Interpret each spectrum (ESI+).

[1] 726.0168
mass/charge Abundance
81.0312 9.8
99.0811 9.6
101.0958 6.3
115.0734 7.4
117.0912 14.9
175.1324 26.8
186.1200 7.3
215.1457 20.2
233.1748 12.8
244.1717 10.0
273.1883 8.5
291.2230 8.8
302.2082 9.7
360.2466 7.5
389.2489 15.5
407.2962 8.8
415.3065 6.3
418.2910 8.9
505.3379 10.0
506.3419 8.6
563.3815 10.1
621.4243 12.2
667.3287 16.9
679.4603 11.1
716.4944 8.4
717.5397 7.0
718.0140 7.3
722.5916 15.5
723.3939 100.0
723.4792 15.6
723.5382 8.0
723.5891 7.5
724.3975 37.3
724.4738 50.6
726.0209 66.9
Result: Small ions: 117.0912 C6H13O2+, 99.0811 C6H11O+. Retention time: 494 s.

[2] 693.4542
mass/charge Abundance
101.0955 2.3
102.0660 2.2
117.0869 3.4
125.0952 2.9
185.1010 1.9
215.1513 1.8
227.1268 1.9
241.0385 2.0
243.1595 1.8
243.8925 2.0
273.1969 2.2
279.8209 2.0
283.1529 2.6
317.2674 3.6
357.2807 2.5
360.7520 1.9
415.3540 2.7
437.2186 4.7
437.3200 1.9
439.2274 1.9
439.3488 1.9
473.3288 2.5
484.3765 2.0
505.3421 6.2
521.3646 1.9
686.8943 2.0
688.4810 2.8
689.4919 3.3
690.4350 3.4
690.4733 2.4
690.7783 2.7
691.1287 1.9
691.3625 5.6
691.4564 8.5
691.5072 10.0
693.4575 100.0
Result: Ion formula C37H66NaO10+; adduct and structure open. A better scan would help confirm this. Retention time: 486 s.

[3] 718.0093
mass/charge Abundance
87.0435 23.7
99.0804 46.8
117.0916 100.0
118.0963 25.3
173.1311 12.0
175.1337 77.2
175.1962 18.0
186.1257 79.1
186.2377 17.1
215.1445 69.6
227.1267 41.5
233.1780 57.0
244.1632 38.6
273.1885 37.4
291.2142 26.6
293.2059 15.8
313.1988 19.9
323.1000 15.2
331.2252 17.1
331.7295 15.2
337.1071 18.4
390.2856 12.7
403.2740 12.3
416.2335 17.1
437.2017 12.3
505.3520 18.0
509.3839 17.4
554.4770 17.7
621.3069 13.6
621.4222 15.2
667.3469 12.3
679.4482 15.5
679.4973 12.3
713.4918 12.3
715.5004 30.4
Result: Small ions: 117.0916 C6H13O2+, 99.0804 C6H11O+, 87.0435 C4H7O2+. Retention time: 489 s.

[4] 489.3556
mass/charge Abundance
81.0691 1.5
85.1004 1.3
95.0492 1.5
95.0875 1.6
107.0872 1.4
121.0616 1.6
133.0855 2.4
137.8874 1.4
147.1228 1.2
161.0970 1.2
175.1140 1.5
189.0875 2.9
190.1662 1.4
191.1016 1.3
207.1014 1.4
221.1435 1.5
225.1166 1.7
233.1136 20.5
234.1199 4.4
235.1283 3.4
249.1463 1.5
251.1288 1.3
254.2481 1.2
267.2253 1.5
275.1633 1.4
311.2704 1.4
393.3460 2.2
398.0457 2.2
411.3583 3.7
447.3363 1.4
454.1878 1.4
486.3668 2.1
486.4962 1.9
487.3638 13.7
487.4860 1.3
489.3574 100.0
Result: Ion formula probably C30H49O5+. A better scan would help confirm this. Retention time: 497 s.

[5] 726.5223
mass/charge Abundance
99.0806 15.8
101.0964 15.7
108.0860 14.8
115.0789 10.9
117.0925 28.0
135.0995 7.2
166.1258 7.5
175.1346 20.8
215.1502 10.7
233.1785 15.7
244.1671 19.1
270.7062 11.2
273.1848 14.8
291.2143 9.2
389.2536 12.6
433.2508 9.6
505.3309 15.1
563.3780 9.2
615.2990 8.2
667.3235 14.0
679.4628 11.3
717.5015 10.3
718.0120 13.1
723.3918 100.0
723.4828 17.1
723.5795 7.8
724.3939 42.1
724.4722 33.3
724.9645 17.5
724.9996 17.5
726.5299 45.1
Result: Small ions: 101.0964 C6H13O+, 99.0806 C6H11O+. Retention time: 495 s.

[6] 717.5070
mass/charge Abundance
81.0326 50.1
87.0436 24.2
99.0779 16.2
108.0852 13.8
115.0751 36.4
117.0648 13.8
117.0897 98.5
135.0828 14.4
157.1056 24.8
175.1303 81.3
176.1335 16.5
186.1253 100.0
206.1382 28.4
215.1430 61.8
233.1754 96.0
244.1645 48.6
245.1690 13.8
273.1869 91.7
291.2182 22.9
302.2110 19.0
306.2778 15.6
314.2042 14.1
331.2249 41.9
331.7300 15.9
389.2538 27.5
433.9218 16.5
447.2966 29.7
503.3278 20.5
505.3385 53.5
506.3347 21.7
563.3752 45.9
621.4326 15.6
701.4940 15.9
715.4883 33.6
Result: Small ions: 117.0648 C4H9N2O2+, 87.0436 C4H7O2+. Retention time: 491 s.

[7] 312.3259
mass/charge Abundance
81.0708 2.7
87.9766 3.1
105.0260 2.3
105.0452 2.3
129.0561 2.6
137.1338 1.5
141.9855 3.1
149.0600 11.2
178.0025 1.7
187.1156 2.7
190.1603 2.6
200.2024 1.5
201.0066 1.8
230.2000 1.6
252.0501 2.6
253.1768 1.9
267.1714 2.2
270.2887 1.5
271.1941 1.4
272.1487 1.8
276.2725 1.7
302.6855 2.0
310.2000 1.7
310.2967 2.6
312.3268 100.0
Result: Ion formula probably C20H42NO+. A better scan would help confirm this. Retention time: 492 s.

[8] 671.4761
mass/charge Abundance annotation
99.0857 6.3
123.1119 6.3
125.0971 13.8
126.1012 7.5
153.0871 12.0
171.1027 25.4
172.1035 7.3
189.1116 38.6 C9H17O4+
193.9966 7.1
227.1281 72.1 C12H19O4+
228.1336 18.9
279.2365 6.3
287.2442 7.3
323.1853 6.1 C18H27O5+
343.1409 9.2
348.9271 5.7
349.1428 6.1
397.2219 100.0 C21H33O7+
397.4105 7.1
398.2273 22.8
415.2342 86.2 C21H35O8+
416.2345 7.8
481.3569 7.6
483.3255 11.9
483.3639 90.8
484.3676 22.8
554.0475 6.7
653.3878 12.6
653.4675 50.3
654.4720 24.9
668.4632 6.5
668.5264 9.0
669.3751 7.3
669.4760 33.8
669.9349 6.7
671.4787 15.7 C37H67O10+ precursor
Result: Ion formula probably C37H67O10+. Retention time: 486 s.

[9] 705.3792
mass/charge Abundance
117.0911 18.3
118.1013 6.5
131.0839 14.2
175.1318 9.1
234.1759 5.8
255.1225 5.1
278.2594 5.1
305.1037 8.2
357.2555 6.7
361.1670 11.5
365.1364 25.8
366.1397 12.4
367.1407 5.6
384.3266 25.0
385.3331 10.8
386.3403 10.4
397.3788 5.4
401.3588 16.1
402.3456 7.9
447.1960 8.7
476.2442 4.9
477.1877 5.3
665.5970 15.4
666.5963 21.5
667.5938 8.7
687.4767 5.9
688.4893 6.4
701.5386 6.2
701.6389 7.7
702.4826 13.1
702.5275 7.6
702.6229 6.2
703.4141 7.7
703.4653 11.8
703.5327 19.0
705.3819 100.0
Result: Ion formula probably C36H58NaO12+. A better scan would help confirm this. Retention time: 487 s.

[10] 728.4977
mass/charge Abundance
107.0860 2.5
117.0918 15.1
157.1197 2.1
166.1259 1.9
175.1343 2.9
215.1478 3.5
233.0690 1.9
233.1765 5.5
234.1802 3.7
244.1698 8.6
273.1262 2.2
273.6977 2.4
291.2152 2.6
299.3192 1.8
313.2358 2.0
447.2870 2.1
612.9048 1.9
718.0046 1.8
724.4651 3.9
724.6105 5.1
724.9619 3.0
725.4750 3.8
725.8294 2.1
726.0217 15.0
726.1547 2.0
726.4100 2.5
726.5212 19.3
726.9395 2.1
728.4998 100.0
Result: Small ions: 117.0918 C6H13O2+, 107.0860 C8H11+. Retention time: 489 s.

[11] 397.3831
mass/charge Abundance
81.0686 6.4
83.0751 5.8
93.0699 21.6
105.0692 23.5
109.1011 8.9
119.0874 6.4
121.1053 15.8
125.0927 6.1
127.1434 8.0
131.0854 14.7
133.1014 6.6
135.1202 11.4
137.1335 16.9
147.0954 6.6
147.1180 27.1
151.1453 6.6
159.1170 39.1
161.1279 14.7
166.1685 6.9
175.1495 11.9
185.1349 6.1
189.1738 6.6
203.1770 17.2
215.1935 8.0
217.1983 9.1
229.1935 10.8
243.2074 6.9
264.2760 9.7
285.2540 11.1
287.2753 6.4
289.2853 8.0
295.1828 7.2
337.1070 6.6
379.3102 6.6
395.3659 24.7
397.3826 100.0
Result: Ion formula C29H49+; adduct and structure open. Retention time: 495 s.

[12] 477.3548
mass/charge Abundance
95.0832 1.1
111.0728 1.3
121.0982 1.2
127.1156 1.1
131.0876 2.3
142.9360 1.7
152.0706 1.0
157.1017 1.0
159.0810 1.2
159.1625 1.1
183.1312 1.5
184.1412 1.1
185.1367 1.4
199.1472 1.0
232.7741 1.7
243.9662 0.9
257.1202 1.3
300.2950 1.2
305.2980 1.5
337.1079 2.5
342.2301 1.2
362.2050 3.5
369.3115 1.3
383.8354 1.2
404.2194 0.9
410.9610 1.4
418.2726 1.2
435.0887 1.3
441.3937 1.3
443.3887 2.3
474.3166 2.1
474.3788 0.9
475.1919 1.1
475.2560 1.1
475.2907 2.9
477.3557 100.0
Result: Small ions: 157.1017 C12H13+, 152.0706 C8H10NO2+. Retention time: 498 s.

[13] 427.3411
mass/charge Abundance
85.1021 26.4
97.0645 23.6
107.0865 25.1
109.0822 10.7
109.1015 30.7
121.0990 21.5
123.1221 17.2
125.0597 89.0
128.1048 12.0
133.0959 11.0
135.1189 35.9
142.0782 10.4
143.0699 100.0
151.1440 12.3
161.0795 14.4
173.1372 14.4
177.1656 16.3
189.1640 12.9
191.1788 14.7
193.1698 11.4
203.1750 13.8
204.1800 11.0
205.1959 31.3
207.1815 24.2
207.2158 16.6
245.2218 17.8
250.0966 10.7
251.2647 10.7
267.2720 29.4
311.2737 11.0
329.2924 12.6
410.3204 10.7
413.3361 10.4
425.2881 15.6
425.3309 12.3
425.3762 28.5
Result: Ion formula probably C25H47O5+. Retention time: 489 s.

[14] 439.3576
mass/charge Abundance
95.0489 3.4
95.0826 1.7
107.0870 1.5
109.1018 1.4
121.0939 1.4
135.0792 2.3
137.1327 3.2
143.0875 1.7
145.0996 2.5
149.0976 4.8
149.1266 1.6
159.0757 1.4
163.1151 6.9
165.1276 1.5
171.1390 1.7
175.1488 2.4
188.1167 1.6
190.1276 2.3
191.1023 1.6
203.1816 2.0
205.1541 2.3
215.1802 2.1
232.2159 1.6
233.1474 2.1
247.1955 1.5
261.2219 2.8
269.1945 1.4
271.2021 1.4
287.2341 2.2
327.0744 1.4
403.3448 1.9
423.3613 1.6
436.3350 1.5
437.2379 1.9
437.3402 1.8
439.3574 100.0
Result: Ion formula probably C30H47O2+. Retention time: 492 s.

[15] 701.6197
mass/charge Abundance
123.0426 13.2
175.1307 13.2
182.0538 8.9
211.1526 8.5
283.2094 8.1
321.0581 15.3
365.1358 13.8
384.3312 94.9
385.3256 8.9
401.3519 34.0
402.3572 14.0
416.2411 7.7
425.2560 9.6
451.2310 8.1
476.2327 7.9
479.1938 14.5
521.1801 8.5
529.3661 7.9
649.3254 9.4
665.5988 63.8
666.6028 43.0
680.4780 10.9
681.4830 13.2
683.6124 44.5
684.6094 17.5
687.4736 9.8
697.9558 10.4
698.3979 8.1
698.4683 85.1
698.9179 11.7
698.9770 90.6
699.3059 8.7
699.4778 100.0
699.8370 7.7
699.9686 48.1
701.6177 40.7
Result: Ion formula C44H81N2O4+; adduct and structure open. A better scan would help confirm this. Retention time: 488 s.

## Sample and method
Species: Homo sapiens
MS platform: maXis
Sample metadata: material: feces
Dataset: Danone fermentation study
Accession: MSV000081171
